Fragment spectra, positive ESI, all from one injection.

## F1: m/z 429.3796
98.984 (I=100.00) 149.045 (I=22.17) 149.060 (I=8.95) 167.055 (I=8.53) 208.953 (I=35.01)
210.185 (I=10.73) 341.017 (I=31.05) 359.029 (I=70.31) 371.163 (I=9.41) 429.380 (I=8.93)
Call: Reads as siloxane background ion. (p = 0.95). Eluted at 14.2 min.

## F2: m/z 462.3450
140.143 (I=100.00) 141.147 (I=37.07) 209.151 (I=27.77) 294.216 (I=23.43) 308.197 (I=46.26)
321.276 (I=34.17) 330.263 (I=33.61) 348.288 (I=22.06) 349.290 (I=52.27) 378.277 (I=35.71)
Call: Small ions: 140.143 C9H18N+. No confident formula. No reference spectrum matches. Eluted at 14.8 min.

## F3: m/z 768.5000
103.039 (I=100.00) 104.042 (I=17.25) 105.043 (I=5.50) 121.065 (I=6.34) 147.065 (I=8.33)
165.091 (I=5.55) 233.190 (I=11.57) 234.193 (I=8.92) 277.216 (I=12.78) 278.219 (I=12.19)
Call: C38H72NO14+; most likely C38H68O14 as [M+NH4]+. No structure assigned. The selected precursor is its M+2 isotope peak. (p = 0.75). Eluted at 15.3 min.

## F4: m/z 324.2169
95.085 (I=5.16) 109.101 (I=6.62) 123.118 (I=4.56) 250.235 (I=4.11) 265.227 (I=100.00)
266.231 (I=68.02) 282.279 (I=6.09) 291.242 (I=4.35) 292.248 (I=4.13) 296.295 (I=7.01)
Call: Ion formula probably C18H30NO4+. A better scan would help confirm this. Some main peaks are unassigned, so the spectrum may be mixed. Eluted at 14.1 min.

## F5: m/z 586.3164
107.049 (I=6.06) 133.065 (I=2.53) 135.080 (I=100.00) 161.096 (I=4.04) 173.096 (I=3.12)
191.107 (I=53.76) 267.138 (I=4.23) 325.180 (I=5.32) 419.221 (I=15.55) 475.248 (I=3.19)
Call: [M+NH4]+ of C36H40O6; best candidate, uncertain: CC(C)(c1ccc(O)cc1)c1ccc(OCC(O)COc2ccc(C(C)(C)c3ccc(OCC4CO4)cc3)cc2)cc1. Likely class: Benzene and substituted derivatives. (p = 0.57). Eluted at 14.3 min.
Assigned peaks: 419.221 C27H31O4+ | 325.180 C21H25O3+ | 267.138 C18H19O2+ | 191.107 C12H15O2+ | 161.096 C11H13O+ | 135.080 C9H11O+ | 107.049 C7H7O+
Possible structures for C36H40O6 [M+NH4]+ (probability): CC(C)(c1ccc(O)cc1)c1ccc(OCC(O)COc2ccc(C(C)(C)c3ccc(OCC4CO4)cc3)cc2)cc1: 0.57 | CC1(C)c2ccc(cc2)OCC(O)COc2ccc(cc2)C(C)(C)c2ccc(cc2)OCC(O)COc2ccc1cc2: 0.12 | not listed: 0.31

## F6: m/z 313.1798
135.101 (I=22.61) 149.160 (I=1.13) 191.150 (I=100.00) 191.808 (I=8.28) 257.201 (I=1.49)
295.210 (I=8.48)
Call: The ion is C20H25O3+. A better scan would help confirm this. Some main peaks are unassigned, so the spectrum may be mixed. Eluted at 14.6 min.

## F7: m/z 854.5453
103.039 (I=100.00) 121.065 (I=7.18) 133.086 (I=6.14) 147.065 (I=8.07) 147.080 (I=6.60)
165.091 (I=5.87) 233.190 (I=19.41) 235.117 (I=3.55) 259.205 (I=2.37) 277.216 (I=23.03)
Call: [M+NH4]+ of C42H76O16; a weak lead is CCCCCCCCc1ccc(OCCOCCOCCOCCOCCOCCOCCOCCOCCOCCOCCOCCOCCOCC(=O)O)cc1 or something close to it. (p = 0.51). Eluted at 14.7 min.
Assigned peaks: 277.216 C18H29O2+ | 233.190 C16H25O+ | 165.091 C10H13O2+ | 147.080 C10H11O+ | 147.065 C6H11O4+ | 133.086 C6H13O3+ | 121.065 C8H9O+ | 103.039 C4H7O3+
Possible structures for C42H76O16 [M+NH4]+ (probability): CCCCCCCCc1ccc(OCCOCCOCCOCCOCCOCCOCCOCCOCCOCCOCCOCCOCCOCC(=O)O)cc1: 0.30 | CC(C)(C)CC(C)(C)c1ccc(OCCOCCOCCOCCOCCOCCOCCOCCOCCOCCOCCOCCOCCOCC(=O)O)cc1 (in silico): 0.12 | not listed: 0.58

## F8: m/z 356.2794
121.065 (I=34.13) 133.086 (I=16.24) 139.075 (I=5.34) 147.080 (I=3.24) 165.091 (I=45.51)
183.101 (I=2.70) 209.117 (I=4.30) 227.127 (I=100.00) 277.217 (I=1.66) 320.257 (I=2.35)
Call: [M+NH4]+ of C20H34O4; best candidate, uncertain: CC(C)(C)CC(C)(C)c1ccc(OCCOCCOCCO)cc1. Likely class: Benzene and substituted derivatives. (p = 0.65). Eluted at 15.7 min.
Assigned peaks: 227.127 C12H19O4+ | 165.091 C10H13O2+ | 139.075 C8H11O2+ | 121.065 C8H9O+
Possible structures for C20H34O4 [M+NH4]+ (probability): CC(C)(C)CC(C)(C)c1ccc(OCCOCCOCCO)cc1: 0.65 | CCCCCC(C)(C)c1ccc(OCCOCCOCCO)cc1: 0.06 | not listed: 0.29

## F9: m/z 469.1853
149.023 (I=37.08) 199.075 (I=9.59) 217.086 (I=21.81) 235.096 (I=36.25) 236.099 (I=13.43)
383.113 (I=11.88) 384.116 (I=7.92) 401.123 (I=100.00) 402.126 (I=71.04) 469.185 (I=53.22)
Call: Ion formula probably C26H29O8+. (p = 0.76). Eluted at 14.6 min.
Assigned peaks: 469.185 C26H29O8+ (precursor) | 401.123 C21H21O8+ (C5H8 lost) | 383.113 C21H19O7+ (C5H10O lost) | 235.096 C13H15O4+ | 217.086 C13H13O3+ | 199.075 C13H11O2+ | 149.023 C8H5O3+
Possible structures for C26H28O8 [M+H]+ (probability): CC1(C)COC(=O)c2ccc(cc2)C(=O)OCC(C)(C)COC(=O)c2ccc(cc2)C(=O)OC1: 0.27 | CC1(C)COC(=O)c2cccc(c2)C(=O)OCC(C)(C)COC(=O)c2cccc(c2)C(=O)OC1: 0.18 | CC1(C)COC(=O)c2ccccc2C(=O)OCC(C)(C)COC(=O)c2ccccc2C(=O)OC1: 0.11 | O=C1OCCCCCOC(=O)c2ccc(cc2)C(=O)OCCCCCOC(=O)c2ccc1cc2: 0.09 | not listed: 0.35

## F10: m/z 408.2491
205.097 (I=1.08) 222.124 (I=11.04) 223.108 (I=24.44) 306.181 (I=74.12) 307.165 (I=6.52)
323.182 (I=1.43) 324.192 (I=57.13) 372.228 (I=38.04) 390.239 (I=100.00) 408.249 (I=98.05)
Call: Ion formula probably C21H34N3O5+. (p = 0.83). Eluted at 14.9 min.
Assigned peaks: 408.249 C21H34N3O5+ (precursor) | 390.239 C21H32N3O4+ (H2O lost) | 372.228 C21H30N3O3+ (2 H2O lost) | 324.192 C16H26N3O4+ (C5H8O lost) | 307.165 C16H23N2O4+ | 306.181 C16H24N3O3+ | 223.108 C11H15N2O3+ | 222.124 C11H16N3O2+

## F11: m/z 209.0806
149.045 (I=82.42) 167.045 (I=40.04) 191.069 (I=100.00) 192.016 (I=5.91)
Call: The ion is C11H13O4+. A better scan would help confirm this. Some main peaks are unassigned, so the spectrum may be mixed. Eluted at 14.6 min.

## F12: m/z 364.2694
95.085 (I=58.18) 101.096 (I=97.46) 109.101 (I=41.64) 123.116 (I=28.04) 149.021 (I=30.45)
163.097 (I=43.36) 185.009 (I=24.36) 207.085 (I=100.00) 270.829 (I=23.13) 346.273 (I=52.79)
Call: Small ions: 123.116 C9H15+, 109.101 C8H13+, 101.096 C6H13O+, 95.085 C7H11+. Tentative formulas, best first: C18H38NO6+ (50% of fragment height). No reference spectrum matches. Eluted at 15.7 min.

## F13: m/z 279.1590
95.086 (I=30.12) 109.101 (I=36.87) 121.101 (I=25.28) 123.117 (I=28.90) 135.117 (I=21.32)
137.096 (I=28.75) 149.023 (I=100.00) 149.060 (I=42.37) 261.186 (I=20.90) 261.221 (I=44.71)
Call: C16H23O4+; most likely C16H22O4 as [M+H]+. No structure assigned. Likely class: Benzene and substituted derivatives. (p = 1.00). Eluted at 13.0 min.
Assigned peaks: 149.060 C9H9O2+ | 149.023 C8H5O3+ | 137.096 C9H13O+ | 135.117 C10H15+ | 123.117 C9H15+ | 121.101 C9H13+ | 109.101 C8H13+ | 95.086 C7H11+
Possible structures for C16H22O4 [M+H]+ (probability): Dibutyl phthalate, CCCCOC(=O)c1ccccc1C(=O)OCCCC: 0.17 | Diisobutyl phthalate, CC(C)COC(=O)c1ccccc1C(=O)OCC(C)C: 0.06 | MEHP, CCCCC(CC)COC(=O)c1ccccc1C(=O)O: 0.05 | Octyl hydrogen phthalate, CCCCCCCCOC(=O)c1ccccc1C(=O)O: 0.05 | not listed: 0.67

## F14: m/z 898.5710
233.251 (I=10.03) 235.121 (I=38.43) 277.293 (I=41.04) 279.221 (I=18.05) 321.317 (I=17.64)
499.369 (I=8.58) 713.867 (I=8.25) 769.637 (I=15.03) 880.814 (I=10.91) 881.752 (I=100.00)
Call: The ion is C44H84NO17+. A better scan would help confirm this. Some main peaks are unassigned, so the spectrum may be mixed. Eluted at 14.5 min.

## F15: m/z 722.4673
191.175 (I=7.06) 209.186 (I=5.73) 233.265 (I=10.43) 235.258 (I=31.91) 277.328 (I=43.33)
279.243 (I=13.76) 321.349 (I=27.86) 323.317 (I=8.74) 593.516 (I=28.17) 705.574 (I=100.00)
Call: The ion is C36H68NO13+. A better scan would help confirm this. Some main peaks are unassigned, so the spectrum may be mixed. Eluted at 15.4 min.

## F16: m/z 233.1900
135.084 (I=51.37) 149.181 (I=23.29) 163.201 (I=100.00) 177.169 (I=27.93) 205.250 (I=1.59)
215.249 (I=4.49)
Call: The ion is C16H25O+. A better scan would help confirm this. Some main peaks are unassigned, so the spectrum may be mixed. Eluted at 15.6 min.

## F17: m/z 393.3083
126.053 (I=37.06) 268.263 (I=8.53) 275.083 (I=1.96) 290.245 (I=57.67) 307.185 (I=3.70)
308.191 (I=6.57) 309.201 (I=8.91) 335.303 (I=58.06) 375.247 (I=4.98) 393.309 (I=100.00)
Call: [M+Na]+ of C21H42N2O3; probably Myristamidopropyl betaine, CCCCCCCCCCCCCC(=O)NCCC[N+](C)(C)CC(=O)[O-] or a near isomer. Likely class: Carboxylic acids and derivatives. (p = 0.73). Eluted at 14.3 min.
Assigned peaks: 393.309 C21H42N2NaO3+ (precursor) | 335.303 C19H40N2NaO+ (C2H2O2 lost) | 290.245 C17H33NNaO+ | 268.263 C17H34NO+ | 126.053 C4H9NNaO2+
Possible structures for C21H42N2O3 [M+Na]+ (probability): Myristamidopropyl betaine, CCCCCCCCCCCCCC(=O)NCCC[N+](C)(C)CC(=O)[O-]: 0.73 | not listed: 0.27

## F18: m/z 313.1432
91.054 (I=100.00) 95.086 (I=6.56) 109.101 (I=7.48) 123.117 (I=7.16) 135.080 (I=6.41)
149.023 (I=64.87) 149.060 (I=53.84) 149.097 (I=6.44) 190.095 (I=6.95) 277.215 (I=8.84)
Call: [M+H]+ of C19H20O4; a weak lead is Benzyl butyl phthalate, CCCCOC(=O)c1ccccc1C(=O)OCc1ccccc1 or something close to it. Likely class: Benzene and substituted derivatives. (p = 0.70). Eluted at 13.4 min.
Assigned peaks: 149.097 C10H13O+ | 149.060 C9H9O2+ | 149.023 C8H5O3+ | 135.080 C9H11O+ | 123.117 C9H15+ | 109.101 C8H13+ | 95.086 C7H11+ | 91.054 C7H7+
Possible structures for C19H20O4 [M+H]+ (probability): Benzyl butyl phthalate, CCCCOC(=O)c1ccccc1C(=O)OCc1ccccc1: 0.70 | not listed: 0.30

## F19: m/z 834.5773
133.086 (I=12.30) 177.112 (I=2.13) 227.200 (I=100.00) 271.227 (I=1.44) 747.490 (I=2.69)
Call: [M+NH4]+ of C40H80O16; a weak lead is CCCCCCCCCCCC(=O)OCCOCCOCCOCCOCCOCCOCCOCCOCCOCCOCCOCCOCCOCCO or something close to it. (p = 0.51). Eluted at 14.8 min.
Assigned peaks: 227.200 C14H27O2+ | 133.086 C6H13O3+
Possible structures for C40H80O16 [M+NH4]+ (probability): CCCCCCCCCCCC(=O)OCCOCCOCCOCCOCCOCCOCCOCCOCCOCCOCCOCCOCCOCCO: 0.51 | not listed: 0.49

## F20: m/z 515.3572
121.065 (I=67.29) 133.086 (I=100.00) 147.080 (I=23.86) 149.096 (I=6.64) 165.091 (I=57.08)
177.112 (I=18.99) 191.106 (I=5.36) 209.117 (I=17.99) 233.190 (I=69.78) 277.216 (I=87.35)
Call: [M+H]+ of C28H50O8; best candidate, uncertain: CC(C)(C)CC(C)(C)c1ccc(OCCOCCOCCOCCOCCOCCOCCO)cc1. Likely class: Benzene and substituted derivatives. (p = 0.67). Eluted at 14.6 min.
Assigned peaks: 277.216 C18H29O2+ | 233.190 C16H25O+ | 209.117 C12H17O3+ | 191.106 C12H15O2+ | 165.091 C10H13O2+ | 149.096 C10H13O+ | 147.080 C10H11O+ | 121.065 C8H9O+
Possible structures for C28H50O8 [M+H]+ (probability): CC(C)(C)CC(C)(C)c1ccc(OCCOCCOCCOCCOCCOCCOCCO)cc1: 0.67 | CCCCCCCCc1ccc(OCCOCCOCCOCCOCCOCCOCCO)cc1: 0.03 | not listed: 0.30

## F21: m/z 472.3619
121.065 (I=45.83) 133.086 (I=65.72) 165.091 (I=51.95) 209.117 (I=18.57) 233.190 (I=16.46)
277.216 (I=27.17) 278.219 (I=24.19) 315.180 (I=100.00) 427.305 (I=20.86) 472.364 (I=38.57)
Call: C26H50NO6+; most likely C26H46O6 as [M+NH4]+. No structure assigned. Likely class: Benzene and substituted derivatives. (p = 0.82). Eluted at 15.1 min.
Assigned peaks: 472.364 C26H50NO6+ (precursor) | 427.305 C24H43O6+ (C2H7N lost) | 315.180 C16H27O6+ | 233.190 C16H25O+ | 209.117 C12H17O3+ | 165.091 C10H13O2+ | 121.065 C8H9O+
Possible structures for C26H46O6 [M+NH4]+ (probability): CCOCCOCCOCCOCCOCCOc1ccc(C(C)(C)CC(C)(C)C)cc1: 0.11 | CCCCCCCC(C)(C)c1ccc(OCCOCCOCCOCCOCCO)cc1 (in silico): 0.03 | not listed: 0.86

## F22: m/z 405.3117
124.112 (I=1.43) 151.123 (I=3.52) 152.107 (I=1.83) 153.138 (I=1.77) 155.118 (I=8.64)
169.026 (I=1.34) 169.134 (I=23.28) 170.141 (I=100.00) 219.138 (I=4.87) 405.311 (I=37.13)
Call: Ion formula probably C24H41N2O3+. A better scan would help confirm this. (p = 0.74). Eluted at 13.6 min.
Assigned peaks: 405.311 C24H41N2O3+ (precursor) | 219.138 C14H19O2+ | 169.134 C9H17N2O+ | 155.118 C8H15N2O+

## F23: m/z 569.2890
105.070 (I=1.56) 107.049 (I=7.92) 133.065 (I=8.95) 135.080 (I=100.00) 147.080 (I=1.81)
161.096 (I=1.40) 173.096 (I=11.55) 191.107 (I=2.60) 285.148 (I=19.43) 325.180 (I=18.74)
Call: [M+H]+ of C36H40O6; a weak lead is CC(C)(c1ccc(O)cc1)c1ccc(OCC(O)COc2ccc(C(C)(C)c3ccc(OCC4CO4)cc3)cc2)cc1 or something close to it. Likely class: Benzene and substituted derivatives. (p = 0.51). Eluted at 13.3 min.
Assigned peaks: 325.180 C21H25O3+ | 285.148 C18H21O3+ | 173.096 C12H13O+ | 135.080 C9H11O+ | 133.065 C9H9O+ | 107.049 C7H7O+
Possible structures for C36H40O6 [M+H]+ (probability): CC1(C)c2ccc(cc2)OCC(O)COc2ccc(cc2)C(C)(C)c2ccc(cc2)OCC(O)COc2ccc1cc2: 0.30 | CC(C)(c1ccc(O)cc1)c1ccc(OCC(O)COc2ccc(C(C)(C)c3ccc(OCC4CO4)cc3)cc2)cc1: 0.25 | not listed: 0.45

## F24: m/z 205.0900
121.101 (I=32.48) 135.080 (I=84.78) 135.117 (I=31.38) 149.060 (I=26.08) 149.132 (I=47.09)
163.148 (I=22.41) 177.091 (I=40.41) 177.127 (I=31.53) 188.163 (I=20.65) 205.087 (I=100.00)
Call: No confident formula. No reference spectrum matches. Eluted at 15.7 min.

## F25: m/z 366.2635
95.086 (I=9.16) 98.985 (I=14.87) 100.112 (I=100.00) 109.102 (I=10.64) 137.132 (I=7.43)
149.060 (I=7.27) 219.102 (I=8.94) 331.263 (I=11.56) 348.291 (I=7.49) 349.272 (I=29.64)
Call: The ion is C21H36NO4+. A better scan would help confirm this. (p = 0.95). Eluted at 14.7 min.
Assigned peaks: 149.060 C9H9O2+ | 137.132 C10H17+ | 109.102 C8H13+ | 95.086 C7H11+

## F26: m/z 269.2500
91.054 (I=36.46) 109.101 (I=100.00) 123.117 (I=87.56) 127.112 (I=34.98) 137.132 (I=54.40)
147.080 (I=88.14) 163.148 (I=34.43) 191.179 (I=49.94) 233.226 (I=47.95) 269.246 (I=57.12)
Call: No confident formula. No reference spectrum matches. Eluted at 13.7 min.

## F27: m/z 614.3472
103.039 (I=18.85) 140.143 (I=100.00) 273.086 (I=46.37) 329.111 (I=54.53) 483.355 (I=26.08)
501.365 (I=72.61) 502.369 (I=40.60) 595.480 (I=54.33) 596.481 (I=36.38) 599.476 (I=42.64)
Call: Small ions: 140.143 C9H18N+, 103.039 C4H7O3+. No confident formula. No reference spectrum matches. Eluted at 13.4 min.

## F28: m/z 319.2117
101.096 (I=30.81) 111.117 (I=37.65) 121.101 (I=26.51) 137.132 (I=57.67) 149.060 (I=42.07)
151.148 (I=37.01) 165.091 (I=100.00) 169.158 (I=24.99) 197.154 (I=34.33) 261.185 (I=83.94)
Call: Small ions: 151.148 C11H19+, 137.132 C10H17+, 111.117 C8H15+. Tentative formulas, best first: C17H27N4O2+ (96% of fragment height). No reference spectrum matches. Eluted at 15.7 min.

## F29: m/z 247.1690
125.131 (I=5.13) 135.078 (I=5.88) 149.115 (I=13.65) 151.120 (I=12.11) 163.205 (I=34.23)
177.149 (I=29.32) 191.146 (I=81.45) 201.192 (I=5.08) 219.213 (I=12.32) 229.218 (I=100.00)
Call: The ion is C16H23O2+. A better scan would help confirm this. Some main peaks are unassigned, so the spectrum may be mixed. Eluted at 14.2 min.

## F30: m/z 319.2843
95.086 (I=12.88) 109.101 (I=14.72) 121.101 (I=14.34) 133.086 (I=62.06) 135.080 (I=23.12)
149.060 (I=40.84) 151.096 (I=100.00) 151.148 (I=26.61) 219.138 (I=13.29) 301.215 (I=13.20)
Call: [M+H]+ of C18H38O4; a weak lead is Triethylene Glycol Monododecyl Ether, CCCCCCCCCCCCOCCOCCOCCO or something close to it. Likely class: Organooxygen compounds. (p = 0.54). Eluted at 13.6 min.
Assigned peaks: 151.148 C11H19+ | 151.096 C6H15O4+ | 121.101 C9H13+ | 109.101 C8H13+ | 95.086 C7H11+

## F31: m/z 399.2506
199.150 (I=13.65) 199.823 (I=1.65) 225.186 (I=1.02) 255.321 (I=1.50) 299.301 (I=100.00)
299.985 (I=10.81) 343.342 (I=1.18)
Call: Ion formula probably C18H40O7P+. A better scan would help confirm this. Some main peaks are unassigned, so the spectrum may be mixed. Eluted at 14.6 min.

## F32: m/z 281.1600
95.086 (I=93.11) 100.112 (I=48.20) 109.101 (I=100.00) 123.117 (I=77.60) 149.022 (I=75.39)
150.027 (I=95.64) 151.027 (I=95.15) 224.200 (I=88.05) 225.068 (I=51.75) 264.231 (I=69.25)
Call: Small ions: 100.112 C6H14N+. No confident formula. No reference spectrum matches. Eluted at 14.6 min.

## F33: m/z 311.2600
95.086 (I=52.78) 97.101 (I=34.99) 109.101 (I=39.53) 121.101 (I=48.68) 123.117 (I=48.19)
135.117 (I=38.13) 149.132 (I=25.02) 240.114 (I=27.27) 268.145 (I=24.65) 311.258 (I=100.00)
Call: Small ions: 123.117 C9H15+, 109.101 C8H13+, 97.101 C7H13+, 95.086 C7H11+. No confident formula. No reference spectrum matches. Eluted at 14.3 min.

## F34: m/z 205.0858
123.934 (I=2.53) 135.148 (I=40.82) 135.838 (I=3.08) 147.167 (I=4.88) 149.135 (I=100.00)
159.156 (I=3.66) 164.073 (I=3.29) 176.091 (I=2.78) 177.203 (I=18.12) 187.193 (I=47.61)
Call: The ion is C12H13O3+. A better scan would help confirm this. Some main peaks are unassigned, so the spectrum may be mixed. Eluted at 13.6 min.

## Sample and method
Species: Homo sapiens
Instrument: LTQ Orbitrap Velos
Preparation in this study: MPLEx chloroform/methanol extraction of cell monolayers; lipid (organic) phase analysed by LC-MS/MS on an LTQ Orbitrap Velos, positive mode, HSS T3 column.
Treatment: mock infection
Time: 0 h
Method: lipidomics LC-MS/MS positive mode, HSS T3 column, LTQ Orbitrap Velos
Material: primary human airway epithelial cells
Title: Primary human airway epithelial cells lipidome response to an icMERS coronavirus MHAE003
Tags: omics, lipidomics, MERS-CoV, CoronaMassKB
